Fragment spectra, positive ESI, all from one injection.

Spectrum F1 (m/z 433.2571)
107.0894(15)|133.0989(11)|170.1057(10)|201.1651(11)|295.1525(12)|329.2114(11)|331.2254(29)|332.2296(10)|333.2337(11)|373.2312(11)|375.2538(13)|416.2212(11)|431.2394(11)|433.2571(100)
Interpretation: Best ion formula, uncertain: C23H38NaO6+. Observed at 8.8 min.

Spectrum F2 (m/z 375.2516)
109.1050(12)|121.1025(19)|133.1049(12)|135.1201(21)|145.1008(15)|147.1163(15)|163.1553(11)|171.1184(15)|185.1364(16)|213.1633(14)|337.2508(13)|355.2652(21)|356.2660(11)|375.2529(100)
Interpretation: Best ion formula, uncertain: C21H36NaO4+. Observed at 8.8 min.

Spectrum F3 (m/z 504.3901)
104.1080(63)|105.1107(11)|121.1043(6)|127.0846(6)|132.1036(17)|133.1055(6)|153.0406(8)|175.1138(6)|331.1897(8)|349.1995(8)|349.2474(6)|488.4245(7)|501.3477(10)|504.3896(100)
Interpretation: Best ion formula, uncertain: C27H54NO7+. Observed at 8.8 min.

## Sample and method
Organism or sample type: Homo sapiens
Instrument: maXis
Study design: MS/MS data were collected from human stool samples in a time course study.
Material: stool
Method: maXis instrument, MS/MS
Title: Human Stool Study from Human Stool
